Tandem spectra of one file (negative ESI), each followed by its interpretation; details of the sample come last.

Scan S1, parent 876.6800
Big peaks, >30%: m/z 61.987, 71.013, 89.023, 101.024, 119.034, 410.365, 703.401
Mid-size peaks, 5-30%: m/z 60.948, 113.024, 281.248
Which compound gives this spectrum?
Tentative composition C48H94NO12-. A better scan would help confirm this. It comes off at 723 s.

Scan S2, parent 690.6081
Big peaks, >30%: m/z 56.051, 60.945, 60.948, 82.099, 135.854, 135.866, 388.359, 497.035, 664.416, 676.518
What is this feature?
Tentative composition C43H80NO5-. This ion alone may not settle the call. Some main peaks are unassigned, so the spectrum may be mixed. It comes off at 729 s.

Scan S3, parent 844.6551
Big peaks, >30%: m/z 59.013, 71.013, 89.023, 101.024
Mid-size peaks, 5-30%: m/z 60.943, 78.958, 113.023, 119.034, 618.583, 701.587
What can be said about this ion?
Tentative composition C47H90NO11-. A better scan would help confirm this. It comes off at 728 s.

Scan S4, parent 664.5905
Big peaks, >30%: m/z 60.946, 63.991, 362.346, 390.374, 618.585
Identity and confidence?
Tentative composition C41H78NO5-. It comes off at 725 s.

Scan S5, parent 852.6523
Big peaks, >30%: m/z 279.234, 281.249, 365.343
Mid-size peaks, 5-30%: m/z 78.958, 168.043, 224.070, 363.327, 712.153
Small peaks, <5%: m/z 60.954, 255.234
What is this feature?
Tentative composition C49H91NO8P-. This ion alone may not settle the call. Estimated probability 0.88. It comes off at 724 s.
Peak formulas, by exact mass: 224.070 C7H15NO5P-; 255.234 C16H31O2-; 279.234 C18H31O2-; 281.249 C18H33O2-; 363.327 C24H43O2-; 365.343 C24H45O2-

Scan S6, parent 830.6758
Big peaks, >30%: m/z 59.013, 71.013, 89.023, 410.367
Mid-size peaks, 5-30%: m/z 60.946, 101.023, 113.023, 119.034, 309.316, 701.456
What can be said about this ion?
Tentative composition C47H92NO10-. This ion alone may not settle the call. It comes off at 724 s.

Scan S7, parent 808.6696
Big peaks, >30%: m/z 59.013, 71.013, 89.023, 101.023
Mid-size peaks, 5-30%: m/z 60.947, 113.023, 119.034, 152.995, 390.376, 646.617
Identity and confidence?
Tentative composition C48H90NO8-. This ion alone may not settle the call. It comes off at 731 s.

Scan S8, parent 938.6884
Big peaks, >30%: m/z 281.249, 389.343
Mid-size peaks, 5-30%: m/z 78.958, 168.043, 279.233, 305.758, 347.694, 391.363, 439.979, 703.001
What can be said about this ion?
Lipid PC 44:4 (C52H96NO8P, [M+HCOO]-); chains and positions are not fixed. A better scan would help confirm this. Estimated probability 0.93. It comes off at 729 s.
Peak formulas, by exact mass: 279.233 C18H31O2-; 281.249 C18H33O2-; 389.343 C26H45O2-

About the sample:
Organism: Danio rerio
Mass spectrometer: Thermo Q Exactive HF-X Orbitrap
Material: muscle
Time: 4 weeks
Genotype: wild type
Method: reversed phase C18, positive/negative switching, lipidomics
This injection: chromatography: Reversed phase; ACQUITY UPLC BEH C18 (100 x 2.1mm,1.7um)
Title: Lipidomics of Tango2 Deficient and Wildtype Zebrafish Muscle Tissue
